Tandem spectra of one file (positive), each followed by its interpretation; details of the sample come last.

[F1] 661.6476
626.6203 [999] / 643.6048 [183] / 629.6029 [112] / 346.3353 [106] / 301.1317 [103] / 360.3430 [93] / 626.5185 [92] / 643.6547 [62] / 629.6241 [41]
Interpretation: Likely inorganic or metal-containing ion. Confidence 0.65. Observed at 545 s.

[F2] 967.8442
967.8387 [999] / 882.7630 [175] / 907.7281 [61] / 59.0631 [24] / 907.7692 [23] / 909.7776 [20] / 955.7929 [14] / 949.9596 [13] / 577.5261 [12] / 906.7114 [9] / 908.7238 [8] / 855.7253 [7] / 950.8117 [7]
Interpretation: Tentative composition C61H111N2O6+. This ion alone may not settle the call. Confidence 0.75. Observed at 630 s.
Peak formulas, by exact mass: 577.5261 C36H69N2O3+ | 882.7630 C57H102O6+• | 907.7692 C59H103O6+ | 909.7776 C58H103NO6+• | 950.8117 C61H108NO6+ | 967.8387 C61H111N2O6+ (precursor)

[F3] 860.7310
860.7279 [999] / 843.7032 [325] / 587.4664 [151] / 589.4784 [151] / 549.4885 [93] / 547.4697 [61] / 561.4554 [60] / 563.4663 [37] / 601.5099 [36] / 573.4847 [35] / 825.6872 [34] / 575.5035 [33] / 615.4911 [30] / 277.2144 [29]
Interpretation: Tentative composition C53H98NO7+. Observed at 546 s.
Peak formulas, by exact mass: 277.2144 C18H29O2+ | 547.4697 C35H63O4+ | 549.4885 C35H65O4+ | 563.4663 C35H63O5+ | 573.4847 C37H65O4+ | 575.5035 C37H67O4+ | 587.4664 C37H63O5+ | 589.4784 C37H65O5+ | 843.7032 C53H95O7+ | 860.7279 C53H98NO7+ (precursor)

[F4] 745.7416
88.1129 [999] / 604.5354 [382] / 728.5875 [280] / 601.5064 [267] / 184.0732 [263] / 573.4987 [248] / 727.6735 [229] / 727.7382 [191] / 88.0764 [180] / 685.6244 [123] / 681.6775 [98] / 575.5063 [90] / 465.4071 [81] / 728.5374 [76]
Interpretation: Small ions: 88.1129 C5H14N+, 88.0764 C4H10NO+. Formula: undetermined. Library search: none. Observed at 555 s.

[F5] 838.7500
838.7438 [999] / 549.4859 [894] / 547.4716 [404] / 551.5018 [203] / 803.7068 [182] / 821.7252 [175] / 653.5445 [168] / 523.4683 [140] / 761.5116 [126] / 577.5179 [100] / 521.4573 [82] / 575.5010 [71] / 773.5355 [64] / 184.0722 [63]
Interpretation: Likely formula C51H96O7 ([M+NH4]+, ion C51H100NO7+). Class: Glycerolipids. Confidence 0.90. Observed at 545 s.
Peak formulas, by exact mass: 521.4573 C33H61O4+ | 523.4683 C33H63O4+ | 549.4859 C35H65O4+ | 551.5018 C35H67O4+ | 577.5179 C37H69O4+ | 803.7068 C51H95O6+ | 821.7252 C51H97O7+ | 838.7438 C51H100NO7+ (precursor)

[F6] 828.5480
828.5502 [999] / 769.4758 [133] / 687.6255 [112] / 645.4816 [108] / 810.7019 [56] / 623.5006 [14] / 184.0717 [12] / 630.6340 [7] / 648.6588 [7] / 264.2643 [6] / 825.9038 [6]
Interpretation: Likely formula C46H80NO8P ([M+Na]+, ion C46H80NNaO8P+). Class: Glycerophospholipids. This scan alone may not settle the call. Confidence 0.82. Observed at 515 s.
Peak formulas, by exact mass: 264.2643 C16H35NNa+ | 769.4758 C43H71NaO8P+ | 828.5502 C46H80NNaO8P+ (precursor)

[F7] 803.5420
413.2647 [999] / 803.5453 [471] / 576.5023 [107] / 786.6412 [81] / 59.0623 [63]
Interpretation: Tentative composition C48H76NaO8+. Class: Steroids and steroid derivatives. Confidence 0.76. Observed at 553 s.
Peak formulas, by exact mass: 413.2647 C24H38NaO4+ | 803.5453 C48H76NaO8+ (precursor)

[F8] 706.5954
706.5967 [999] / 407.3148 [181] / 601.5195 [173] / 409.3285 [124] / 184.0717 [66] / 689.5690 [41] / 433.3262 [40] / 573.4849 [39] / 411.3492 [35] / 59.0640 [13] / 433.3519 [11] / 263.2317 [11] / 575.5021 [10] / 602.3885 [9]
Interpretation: Mass differences fit NH3 to 689.5690. Formula candidates: C41H81NNaO6+ 0.13. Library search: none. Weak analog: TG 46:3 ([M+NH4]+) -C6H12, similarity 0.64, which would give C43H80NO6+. Observed at 517 s.

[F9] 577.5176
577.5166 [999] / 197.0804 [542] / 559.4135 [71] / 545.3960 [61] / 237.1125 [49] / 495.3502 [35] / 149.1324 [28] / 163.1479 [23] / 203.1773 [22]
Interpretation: Formula candidates: C37H69O4+ 0.56. If C37H69O4+: fragments: 197.0804 C10H13O4+, 163.1479 C12H19+, 149.1324 C11H17+. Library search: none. Observed at 565 s.

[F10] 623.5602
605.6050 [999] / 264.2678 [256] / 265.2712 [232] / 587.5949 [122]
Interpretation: Tentative composition C39H75O5+. Much of the strong signal is not assigned to this ion. Observed at 507 s.

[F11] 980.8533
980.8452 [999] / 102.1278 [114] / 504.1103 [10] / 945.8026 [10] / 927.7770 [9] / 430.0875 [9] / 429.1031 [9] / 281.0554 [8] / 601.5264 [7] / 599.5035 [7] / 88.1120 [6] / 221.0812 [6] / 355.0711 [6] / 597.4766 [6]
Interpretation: Small ions: 102.1278 C6H16N+, 88.1120 C5H14N+. Formula: undetermined. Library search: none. Observed at 604 s.

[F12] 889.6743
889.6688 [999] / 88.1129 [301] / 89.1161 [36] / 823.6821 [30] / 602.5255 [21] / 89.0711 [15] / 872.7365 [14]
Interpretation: Small ions: 89.0711 C3H9N2O+, 88.1129 C5H14N+. Formula: undetermined. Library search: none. Observed at 589 s.

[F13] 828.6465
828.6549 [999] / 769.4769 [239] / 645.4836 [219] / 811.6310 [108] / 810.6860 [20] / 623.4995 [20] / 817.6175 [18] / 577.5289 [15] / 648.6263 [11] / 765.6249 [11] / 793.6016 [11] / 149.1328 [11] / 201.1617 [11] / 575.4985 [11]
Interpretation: Tentative composition C47H91NO8P+. This spectrum alone may not be enough to confirm it. Observed at 562 s.

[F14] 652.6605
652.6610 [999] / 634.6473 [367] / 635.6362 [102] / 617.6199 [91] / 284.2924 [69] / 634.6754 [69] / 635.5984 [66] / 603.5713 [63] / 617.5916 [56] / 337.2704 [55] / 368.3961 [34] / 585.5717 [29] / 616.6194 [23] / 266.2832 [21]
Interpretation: Likely the lipid Cer 42:0;O2 (C42H85NO3, [M+H]+). Confidence 0.76. Observed at 545 s.
Peak formulas, by exact mass: 266.2832 C18H36N+ | 617.6199 C42H81O2+ | 634.6473 C42H84NO2+ | 635.6362 C42H83O3+ | 652.6610 C42H86NO3+ (precursor)

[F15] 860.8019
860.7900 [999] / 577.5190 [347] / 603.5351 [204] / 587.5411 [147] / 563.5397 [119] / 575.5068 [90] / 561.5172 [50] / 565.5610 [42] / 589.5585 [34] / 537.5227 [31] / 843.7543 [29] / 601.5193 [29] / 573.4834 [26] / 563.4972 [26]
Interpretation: Tentative composition C55H106NO5+. This ion alone may not settle the call. Confidence 0.75. Observed at 648 s.
Peak formulas, by exact mass: 537.5227 C35H69O3+ | 563.5397 C37H71O3+ | 577.5190 C37H69O4+ | 587.5411 C39H71O3+ | 603.5351 C39H71O4+

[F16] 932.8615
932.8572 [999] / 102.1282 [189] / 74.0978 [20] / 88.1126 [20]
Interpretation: Tentative composition C59H114NO6+. Confidence 0.80. Observed at 623 s.

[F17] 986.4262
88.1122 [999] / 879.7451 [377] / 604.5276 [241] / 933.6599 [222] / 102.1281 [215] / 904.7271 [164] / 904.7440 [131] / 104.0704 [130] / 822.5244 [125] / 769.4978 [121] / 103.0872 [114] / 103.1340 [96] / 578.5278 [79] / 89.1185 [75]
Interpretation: Small ions: 104.0704 C4H10NO2+, 103.0872 C4H11N2O+, 102.1281 C6H16N+, 88.1122 C5H14N+. Formula: undetermined. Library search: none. Observed at 628 s.

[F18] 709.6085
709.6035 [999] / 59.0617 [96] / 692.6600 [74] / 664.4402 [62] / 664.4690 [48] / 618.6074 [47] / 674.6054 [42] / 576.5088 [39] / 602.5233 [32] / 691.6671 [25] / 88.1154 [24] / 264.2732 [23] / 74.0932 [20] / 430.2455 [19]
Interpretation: Composition C42H81N2O6+; not identified further. This ion alone may not settle the call. Observed at 517 s.

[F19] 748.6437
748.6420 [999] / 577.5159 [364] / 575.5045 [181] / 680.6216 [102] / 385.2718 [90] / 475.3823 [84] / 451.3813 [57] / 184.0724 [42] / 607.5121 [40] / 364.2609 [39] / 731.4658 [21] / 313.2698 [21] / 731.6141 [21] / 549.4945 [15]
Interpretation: Tentative composition C46H86NO6+. Confidence 0.86. Observed at 553 s.
Peak formulas, by exact mass: 184.0724 C9H12O4+• | 385.2718 C25H37O3+ | 575.5045 C37H67O4+ | 577.5159 C37H69O4+ | 680.6216 C42H82NO5+ | 731.6141 C46H83O6+ | 748.6420 C46H86NO6+ (precursor)

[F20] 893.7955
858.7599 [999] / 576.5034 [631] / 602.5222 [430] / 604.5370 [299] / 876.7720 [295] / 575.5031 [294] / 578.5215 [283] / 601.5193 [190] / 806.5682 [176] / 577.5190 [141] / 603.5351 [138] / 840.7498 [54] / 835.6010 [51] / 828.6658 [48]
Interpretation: Mass differences fit NH3 to 876.7720, H2O + NH3 to 858.7599. Formula: undetermined. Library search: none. Observed at 561 s.

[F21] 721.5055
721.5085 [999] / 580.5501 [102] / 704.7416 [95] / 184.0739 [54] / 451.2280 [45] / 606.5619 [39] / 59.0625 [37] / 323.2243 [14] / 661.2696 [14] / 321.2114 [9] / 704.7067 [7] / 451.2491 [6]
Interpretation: Tentative composition C44H70N2O4P+. This ion alone may not settle the call. Observed at 647 s.

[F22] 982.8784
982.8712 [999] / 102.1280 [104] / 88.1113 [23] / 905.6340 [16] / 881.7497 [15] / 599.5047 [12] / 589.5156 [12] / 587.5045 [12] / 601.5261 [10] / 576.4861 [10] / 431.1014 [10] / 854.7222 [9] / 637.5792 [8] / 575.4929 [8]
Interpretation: Small ions: 102.1280 C6H16N+, 88.1113 C5H14N+. Formula: undetermined. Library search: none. Observed at 618 s.

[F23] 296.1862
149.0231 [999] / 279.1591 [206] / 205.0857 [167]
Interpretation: Likely Dibutyl phthalate, CCCCOC(=O)c1ccccc1C(=O)OCCCC or a close isomer (C16H22O4, [M+NH4]+). Confidence 0.90. Observed at 506 s.
Peak formulas, by exact mass: 149.0231 C8H5O3+ | 279.1591 C16H23O4+
Chance of each structure for C16H22O4 [M+NH4]+: Dibutyl phthalate, CCCCOC(=O)c1ccccc1C(=O)OCCCC (0.45) | Diisobutyl phthalate, CC(C)COC(=O)c1ccccc1C(=O)OCC(C)C (0.03) | other (0.52)

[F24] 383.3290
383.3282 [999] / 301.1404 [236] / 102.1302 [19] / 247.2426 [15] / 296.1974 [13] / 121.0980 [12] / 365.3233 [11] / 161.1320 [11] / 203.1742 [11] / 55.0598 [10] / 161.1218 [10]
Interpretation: Tentative composition C27H43O+. This spectrum alone may not be enough to confirm it. Observed at 649 s.

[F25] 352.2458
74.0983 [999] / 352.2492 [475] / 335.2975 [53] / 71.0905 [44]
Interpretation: Tentative composition C20H34NO4+. This scan alone may not settle the call. Observed at 544 s.

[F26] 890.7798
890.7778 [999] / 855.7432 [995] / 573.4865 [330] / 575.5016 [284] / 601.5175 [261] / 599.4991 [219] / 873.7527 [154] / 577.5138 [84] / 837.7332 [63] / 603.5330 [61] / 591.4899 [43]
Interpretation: Tentative composition C55H104NO7+. Observed at 551 s.
Peak formulas, by exact mass: 573.4865 C37H65O4+ | 575.5016 C37H67O4+ | 601.5175 C39H69O4+ | 603.5330 C39H71O4+ | 837.7332 C55H97O5+ | 855.7432 C55H99O6+ | 873.7527 C55H101O7+ | 890.7778 C55H104NO7+ (precursor)

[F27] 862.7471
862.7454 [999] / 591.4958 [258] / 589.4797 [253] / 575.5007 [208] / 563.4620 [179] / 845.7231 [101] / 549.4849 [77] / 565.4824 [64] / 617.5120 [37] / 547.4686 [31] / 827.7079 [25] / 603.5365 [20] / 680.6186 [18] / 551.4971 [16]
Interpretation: Likely formula C53H96O7 ([M+NH4]+, ion C53H100NO7+). Confidence 0.98. Observed at 550 s.
Peak formulas, by exact mass: 547.4686 C35H63O4+ | 549.4849 C35H65O4+ | 565.4824 C35H65O5+ | 575.5007 C37H67O4+ | 589.4797 C37H65O5+ | 591.4958 C37H67O5+ | 603.5365 C39H71O4+ | 617.5120 C39H69O5+ | 680.6186 C42H82NO5+ | 827.7079 C53H95O6+ | 845.7231 C53H97O7+ | 862.7454 C53H100NO7+ (precursor)

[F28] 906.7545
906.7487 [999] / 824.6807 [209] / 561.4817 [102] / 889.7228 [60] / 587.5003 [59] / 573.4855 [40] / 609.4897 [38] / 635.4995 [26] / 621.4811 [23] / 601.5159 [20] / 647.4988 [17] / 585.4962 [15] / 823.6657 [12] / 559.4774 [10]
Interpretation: Composition C58H100NO6+; not identified further. Observed at 592 s.

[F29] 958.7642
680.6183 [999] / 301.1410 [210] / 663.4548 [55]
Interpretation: Tentative composition C56H105NNaO9+. This ion alone may not settle the call. Confidence 0.84. Observed at 556 s.
Peak formulas, by exact mass: 301.1410 C16H22NaO4+

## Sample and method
Organism: Mus musculus
Study design: Tibialis anterior muscle from wild type mice and mdx/mTR mice, a model of muscular dystrophy, was profiled by metabolomics and shotgun lipidomics. The two genotype groups (6 mice each) are compared.
Genotype: wild type
Method: positive mode
Material: tibialis anterior skeletal muscle
Study: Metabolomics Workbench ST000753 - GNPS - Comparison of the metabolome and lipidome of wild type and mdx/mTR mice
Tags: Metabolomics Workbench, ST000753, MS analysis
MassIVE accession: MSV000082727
